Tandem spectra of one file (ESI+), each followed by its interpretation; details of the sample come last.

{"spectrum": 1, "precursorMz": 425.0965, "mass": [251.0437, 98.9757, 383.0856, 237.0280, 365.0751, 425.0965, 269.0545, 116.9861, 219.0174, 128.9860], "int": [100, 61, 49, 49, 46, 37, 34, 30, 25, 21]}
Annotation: Likely calcium adduct ion: CaC14H25O12+. (p = 0.81). Collision energy 27.5.

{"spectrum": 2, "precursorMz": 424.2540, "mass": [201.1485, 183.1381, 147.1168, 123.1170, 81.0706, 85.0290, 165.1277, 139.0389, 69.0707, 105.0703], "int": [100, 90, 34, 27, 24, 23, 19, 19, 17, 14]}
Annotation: C19H38NO9+; most likely C19H34O9 as [M+NH4]+. No structure assigned. (p = 0.80). Collision energy 27.5.
Assigned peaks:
- 69.0707: C5H9+
- 81.0706: C6H9+
- 85.0290: C4H5O2+
- 105.0703: C8H9+
- 123.1170: C9H15+
- 139.0389: C7H7O3+
- 147.1168: C11H15+
- 165.1277: C11H17O+
- 183.1381: C11H19O2+
- 201.1485: C11H21O3+

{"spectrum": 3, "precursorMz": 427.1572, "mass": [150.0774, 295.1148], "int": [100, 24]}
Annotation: Tentatively CC(O)C(NC(=O)N(C)c1ncnc2c1ncn2C1OC(CO)C(O)C1O)C(=O)O (C16H22N6O8, [M+H]+). Likely class: Purine nucleosides. (p = 0.51). Collision energy 27.5.
Possible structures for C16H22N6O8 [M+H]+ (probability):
- CC(O)C(NC(=O)N(C)c1ncnc2c1ncn2C1OC(CO)C(O)C1O)C(=O)O, p=0.51
- other, p=0.49
Assigned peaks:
- 150.0774: C6H8N5+
- 295.1148: C11H15N6O4+

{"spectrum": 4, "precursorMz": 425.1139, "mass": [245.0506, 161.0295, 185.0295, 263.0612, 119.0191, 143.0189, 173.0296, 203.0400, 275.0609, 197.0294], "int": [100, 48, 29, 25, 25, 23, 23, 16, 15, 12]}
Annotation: Losses from the precursor: C6H10O5 to 263.0612, C6H12O6 to 245.0506. Collision energy 27.5.

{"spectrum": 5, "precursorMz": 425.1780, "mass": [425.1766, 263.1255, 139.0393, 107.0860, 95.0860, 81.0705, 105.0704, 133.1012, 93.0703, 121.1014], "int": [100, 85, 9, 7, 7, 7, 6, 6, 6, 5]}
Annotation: Tentative composition C19H30NaO9+. (p = 0.82). Collision energy 27.5.
Assigned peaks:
- 81.0705: C6H9+
- 93.0703: C7H9+
- 95.0860: C7H11+
- 105.0704: C8H9+
- 107.0860: C8H11+
- 121.1014: C9H13+
- 133.1012: C10H13+
- 139.0393: C7H7O3+
- 263.1255: C13H20NaO4+
- 425.1766: C19H30NaO9+ (precursor)

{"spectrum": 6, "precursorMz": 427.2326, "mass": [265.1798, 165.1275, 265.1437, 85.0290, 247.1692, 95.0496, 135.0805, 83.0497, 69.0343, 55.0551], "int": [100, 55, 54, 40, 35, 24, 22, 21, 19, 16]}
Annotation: C22H35O8+; most likely C22H34O8 as [M+H]+. No structure assigned. (p = 0.75). Collision energy 27.5.
Assigned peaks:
- 55.0551: C4H7+
- 69.0343: C4H5O+
- 83.0497: C5H7O+
- 85.0290: C4H5O2+
- 95.0496: C6H7O+
- 135.0805: C9H11O+
- 165.1275: C11H17O+
- 247.1692: C16H23O2+
- 265.1437: C15H21O4+
- 265.1798: C16H25O3+

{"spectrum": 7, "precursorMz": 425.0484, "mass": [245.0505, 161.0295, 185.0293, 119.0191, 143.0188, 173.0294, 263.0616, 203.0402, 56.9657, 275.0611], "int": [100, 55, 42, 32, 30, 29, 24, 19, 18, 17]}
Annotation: Unassigned. Collision energy 27.5.

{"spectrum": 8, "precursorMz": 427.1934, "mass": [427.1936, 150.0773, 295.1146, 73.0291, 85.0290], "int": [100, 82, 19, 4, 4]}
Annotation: Ranked ion formulas (unconfirmed): C17H27N6O7+ (score 0.19, explains 90%). Fragments with one fitting formula: 150.0773 C6H8N5+. Collision energy 27.5.

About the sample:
Organism listed for the study: Lespedeza thunbergii subsp. Formosa
Instrument: Q Exactive
Data set: Reference metabolome of Lespedeza thunbergii subsp. Formosa, several tissues, redundant spectra removed
